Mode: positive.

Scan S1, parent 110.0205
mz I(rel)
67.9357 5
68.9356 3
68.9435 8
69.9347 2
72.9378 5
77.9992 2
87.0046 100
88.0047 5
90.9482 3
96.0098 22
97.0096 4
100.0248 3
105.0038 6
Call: Reads as magnesium adduct ion (MgC2H4N3O+). Confidence 0.92. RT 0.1 min.

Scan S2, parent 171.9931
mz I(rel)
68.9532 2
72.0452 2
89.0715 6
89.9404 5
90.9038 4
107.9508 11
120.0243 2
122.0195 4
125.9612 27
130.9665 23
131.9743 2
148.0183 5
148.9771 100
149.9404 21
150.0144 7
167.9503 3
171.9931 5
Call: Reads as inorganic or metal-containing ion. Confidence 0.80. RT 0.1 min.

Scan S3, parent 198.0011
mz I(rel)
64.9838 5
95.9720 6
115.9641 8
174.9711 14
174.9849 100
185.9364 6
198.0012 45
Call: Reads as inorganic or metal-containing ion. Confidence 0.80. RT 0.1 min.

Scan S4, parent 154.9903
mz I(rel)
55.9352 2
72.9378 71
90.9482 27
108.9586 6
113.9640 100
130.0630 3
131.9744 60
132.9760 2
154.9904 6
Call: Reads as inorganic or metal-containing ion. Confidence 0.80. RT 0.2 min.

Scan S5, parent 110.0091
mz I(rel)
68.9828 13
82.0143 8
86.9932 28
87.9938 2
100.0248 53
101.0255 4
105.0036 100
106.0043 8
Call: Reads as magnesium adduct ion (MgC3H4NO2+). Confidence 0.96. RT 0.2 min.

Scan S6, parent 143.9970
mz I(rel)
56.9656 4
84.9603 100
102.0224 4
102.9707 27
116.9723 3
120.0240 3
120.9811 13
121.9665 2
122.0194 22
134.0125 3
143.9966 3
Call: Reads as inorganic or metal-containing ion. Confidence 0.80. RT 0.2 min.

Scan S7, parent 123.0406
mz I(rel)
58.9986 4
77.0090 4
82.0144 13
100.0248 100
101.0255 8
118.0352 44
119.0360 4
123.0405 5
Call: Reads as magnesium adduct ion (MgC4H7N2O+). Confidence 0.89. RT 0.2 min.

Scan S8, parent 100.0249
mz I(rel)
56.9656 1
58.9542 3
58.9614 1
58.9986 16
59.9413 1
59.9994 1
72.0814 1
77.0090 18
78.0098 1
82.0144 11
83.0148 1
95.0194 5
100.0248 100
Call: Reads as magnesium adduct ion (MgC2H6NO2+). Confidence 0.88. RT 0.2 min.

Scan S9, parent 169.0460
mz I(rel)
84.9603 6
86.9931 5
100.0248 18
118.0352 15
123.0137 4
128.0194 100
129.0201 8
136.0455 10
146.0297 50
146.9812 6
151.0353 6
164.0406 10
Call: Reads as magnesium adduct ion (MgC5H9N2O3+). Confidence 0.93. RT 0.2 min.

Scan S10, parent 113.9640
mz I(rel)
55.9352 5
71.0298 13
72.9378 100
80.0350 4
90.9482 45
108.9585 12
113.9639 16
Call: Reads as iron adduct ion (FeC2H4NO+). Confidence 0.97. RT 0.3 min.

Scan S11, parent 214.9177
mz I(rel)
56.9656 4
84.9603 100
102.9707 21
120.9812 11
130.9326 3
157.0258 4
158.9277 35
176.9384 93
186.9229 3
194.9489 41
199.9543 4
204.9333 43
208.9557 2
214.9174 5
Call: Reads as inorganic or metal-containing ion. Confidence 0.80. RT 0.3 min.

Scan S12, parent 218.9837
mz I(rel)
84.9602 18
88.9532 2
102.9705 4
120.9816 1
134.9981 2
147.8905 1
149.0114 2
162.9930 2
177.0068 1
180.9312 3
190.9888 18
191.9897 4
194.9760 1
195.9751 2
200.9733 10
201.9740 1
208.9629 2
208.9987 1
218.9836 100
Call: Reads as calcium adduct ion (CaC8H5NO4+). Confidence 0.67. RT 0.3 min.

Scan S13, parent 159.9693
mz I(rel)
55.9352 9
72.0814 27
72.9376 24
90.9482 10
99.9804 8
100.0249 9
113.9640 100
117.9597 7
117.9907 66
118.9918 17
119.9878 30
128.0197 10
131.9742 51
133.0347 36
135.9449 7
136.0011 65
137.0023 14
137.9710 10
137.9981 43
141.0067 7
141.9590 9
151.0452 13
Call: Reads as iron adduct ion (FeC3H6NO3+). Confidence 0.97. RT 0.3 min.

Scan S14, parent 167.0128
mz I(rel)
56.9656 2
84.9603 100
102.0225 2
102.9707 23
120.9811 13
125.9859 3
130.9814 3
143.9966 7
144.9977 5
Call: Reads as inorganic or metal-containing ion. Confidence 0.80. RT 0.3 min.

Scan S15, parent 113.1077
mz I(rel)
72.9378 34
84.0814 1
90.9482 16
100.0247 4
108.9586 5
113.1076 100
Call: Reads as inorganic or metal-containing ion. Confidence 0.80. RT 0.3 min.

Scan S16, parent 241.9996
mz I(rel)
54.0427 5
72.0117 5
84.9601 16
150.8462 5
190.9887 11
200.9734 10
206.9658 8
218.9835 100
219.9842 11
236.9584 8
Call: Reads as inorganic or metal-containing ion. Confidence 0.80. RT 0.3 min.

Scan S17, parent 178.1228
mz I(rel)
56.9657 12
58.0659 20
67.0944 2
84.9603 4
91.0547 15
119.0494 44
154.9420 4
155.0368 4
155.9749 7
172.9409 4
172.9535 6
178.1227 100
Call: Ion formula C11H16NO+; adduct and structure open. A better scan would help confirm this. Confidence 0.98. RT 0.3 min.
Assigned peaks: m/z 58.0659 C3H8N+ | m/z 91.0547 C7H7+ | m/z 119.0494 C8H7O+ | m/z 178.1227 C11H16NO+ precursor
Ranked candidates for C11H16NO [M]+: (2-formylphenyl)methyl-trimethylazanium, C[N+](C)(C)Cc1ccccc1C=O (31%) | (3-formylphenyl)methyl-trimethylazanium, C[N+](C)(C)Cc1cccc(C=O)c1 (11%) | trimethyl(phenacyl)azanium, C[N+](C)(C)CC(=O)c1ccccc1 (11%) | (4-formylphenyl)methyl-trimethylazanium, C[N+](C)(C)Cc1ccc(C=O)cc1 (5%) | [(E)-2-(4-hydroxyphenyl)ethenyl]-trimethylazanium, C[N+](C)(C)C=Cc1ccc(O)cc1 (3%) | none of these (39%)

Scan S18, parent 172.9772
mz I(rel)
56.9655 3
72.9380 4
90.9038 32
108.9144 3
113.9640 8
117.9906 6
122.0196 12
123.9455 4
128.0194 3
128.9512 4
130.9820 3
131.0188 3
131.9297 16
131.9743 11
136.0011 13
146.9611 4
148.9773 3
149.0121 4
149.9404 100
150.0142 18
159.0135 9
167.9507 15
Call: Reads as inorganic or metal-containing ion. Confidence 0.80. RT 0.3 min.

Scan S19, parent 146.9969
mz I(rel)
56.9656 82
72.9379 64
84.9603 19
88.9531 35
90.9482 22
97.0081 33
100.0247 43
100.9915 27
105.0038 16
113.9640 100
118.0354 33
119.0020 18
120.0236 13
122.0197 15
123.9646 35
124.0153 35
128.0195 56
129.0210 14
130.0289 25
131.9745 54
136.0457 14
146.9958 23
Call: Mass differences fit CO to 119.0020, CH2O2 to 100.9915. No formula scored well. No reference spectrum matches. RT 0.3 min.

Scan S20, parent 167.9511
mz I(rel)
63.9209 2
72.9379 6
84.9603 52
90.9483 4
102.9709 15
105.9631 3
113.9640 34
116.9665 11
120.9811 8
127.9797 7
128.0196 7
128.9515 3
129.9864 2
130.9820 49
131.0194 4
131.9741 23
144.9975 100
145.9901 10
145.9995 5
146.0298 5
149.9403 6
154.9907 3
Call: Reads as inorganic or metal-containing ion. Confidence 0.65. RT 0.3 min.

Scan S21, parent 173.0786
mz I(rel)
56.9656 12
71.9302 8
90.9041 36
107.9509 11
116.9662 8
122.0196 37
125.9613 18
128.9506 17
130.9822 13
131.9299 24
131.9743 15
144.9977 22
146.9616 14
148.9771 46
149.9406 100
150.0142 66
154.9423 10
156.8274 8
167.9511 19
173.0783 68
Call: Best ion formula, uncertain: C6H14NaO4+. The call may need more than this one scan. Much of the strong signal is not assigned to this ion. RT 0.4 min.

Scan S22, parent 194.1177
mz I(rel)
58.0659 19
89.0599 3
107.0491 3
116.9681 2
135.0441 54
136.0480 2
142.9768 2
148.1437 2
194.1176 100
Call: [M]+ of C11H16NO2; best candidate, uncertain: (4-carboxyphenyl)methyl-trimethylazanium, C[N+](C)(C)Cc1ccc(C(=O)O)cc1. Confidence 0.57. RT 0.5 min.
Assigned peaks: m/z 58.0659 C3H8N+ | m/z 107.0491 C7H7O+ | m/z 135.0441 C8H7O2+ | m/z 194.1176 C11H16NO2+ precursor
Ranked candidates for C11H16NO2 [M]+: (4-carboxyphenyl)methyl-trimethylazanium, C[N+](C)(C)Cc1ccc(C(=O)O)cc1 (57%) | (3-carboxyphenyl)methyl-trimethylazanium, C[N+](C)(C)Cc1cccc(C(=O)O)c1 (6%) | none of these (37%)

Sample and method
MS platform: Q Exactive
Sample: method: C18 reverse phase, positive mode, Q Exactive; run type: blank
Project: ONR Primary - Stool and Plasma
